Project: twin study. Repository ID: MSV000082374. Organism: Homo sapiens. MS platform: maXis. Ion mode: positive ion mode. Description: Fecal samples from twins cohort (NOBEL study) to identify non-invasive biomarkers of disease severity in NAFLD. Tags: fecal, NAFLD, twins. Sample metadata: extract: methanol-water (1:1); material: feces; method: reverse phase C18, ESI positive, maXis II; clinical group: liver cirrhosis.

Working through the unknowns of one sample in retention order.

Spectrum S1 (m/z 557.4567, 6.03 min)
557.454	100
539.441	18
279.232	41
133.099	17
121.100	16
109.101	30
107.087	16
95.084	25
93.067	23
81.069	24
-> Ion formula C36H61O4+; adduct and structure open.

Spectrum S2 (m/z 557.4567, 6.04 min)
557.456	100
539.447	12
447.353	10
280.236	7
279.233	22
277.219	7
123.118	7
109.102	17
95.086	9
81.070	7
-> Ion formula probably C36H61O4+. Confidence 0.85.
Fragment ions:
- 81.070 C6H9+
- 95.086 C7H11+
- 109.102 C8H13+
- 279.233 C18H31O2+
- 539.447 C36H59O3+ loss of H2O
- 557.456 C36H61O4+ (precursor)

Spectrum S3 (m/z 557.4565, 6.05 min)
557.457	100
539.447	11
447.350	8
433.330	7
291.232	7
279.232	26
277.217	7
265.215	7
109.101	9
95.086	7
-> Ion formula probably C36H61O4+. Confidence 0.85.
Fragment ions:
- 95.086 C7H11+
- 109.101 C8H13+
- 265.215 C17H29O2+
- 279.232 C18H31O2+
- 291.232 C19H31O2+
- 433.330 C27H45O4+
- 539.447 C36H59O3+ loss of H2O
- 557.457 C36H61O4+ (precursor)

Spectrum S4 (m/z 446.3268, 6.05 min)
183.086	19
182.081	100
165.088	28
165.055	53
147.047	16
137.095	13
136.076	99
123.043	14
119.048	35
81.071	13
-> Ion formula C27H44NO4+; adduct and structure open. Class: Carboxylic acids and derivatives. A better scan would help confirm this. Confidence 0.97.
Fragment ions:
- 119.048 C8H7O+
- 123.043 C7H7O2+
- 136.076 C8H10NO+
- 137.095 C9H13O+
- 182.081 C9H12NO3+

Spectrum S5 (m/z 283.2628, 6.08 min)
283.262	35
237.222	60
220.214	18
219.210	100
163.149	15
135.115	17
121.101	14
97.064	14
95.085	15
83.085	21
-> Likely formula C18H34O2 ([M+H]+, ion C18H35O2+). Class: Fatty Acyls. Confidence 0.85.
Fragment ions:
- 83.085 C6H11+
- 95.085 C7H11+
- 97.064 C6H9O+
- 121.101 C9H13+
- 219.210 C16H27+ loss of C2H8O2
- 283.262 C18H35O2+ (precursor)

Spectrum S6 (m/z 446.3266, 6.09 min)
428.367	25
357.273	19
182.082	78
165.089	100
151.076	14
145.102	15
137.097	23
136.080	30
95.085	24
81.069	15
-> Ion formula C27H44NO4+; adduct and structure open. Some main peaks are unassigned, so the spectrum may be mixed.

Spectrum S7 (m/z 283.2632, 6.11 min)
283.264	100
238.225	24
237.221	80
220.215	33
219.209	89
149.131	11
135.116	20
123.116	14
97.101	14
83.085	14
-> Likely formula C18H34O2 ([M+H]+, ion C18H35O2+). Confidence 0.83.
Fragment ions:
- 83.085 C6H11+
- 97.101 C7H13+
- 123.116 C9H15+
- 135.116 C10H15+
- 149.131 C11H17+
- 219.209 C16H27+ loss of C2H8O2
- 237.221 C16H29O+ loss of C2H6O
- 283.264 C18H35O2+ (precursor)

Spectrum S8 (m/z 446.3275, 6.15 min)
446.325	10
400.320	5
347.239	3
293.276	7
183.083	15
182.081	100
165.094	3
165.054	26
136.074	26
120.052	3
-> Ion formula probably C27H44NO4+. A better scan would help confirm this. Confidence 0.88.
Fragment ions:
- 136.074 C8H10NO+
- 165.054 C9H9O3+
- 182.081 C9H12NO3+
- 400.320 C26H42NO2+ loss of CH2O2
- 446.325 C27H44NO4+ (precursor)
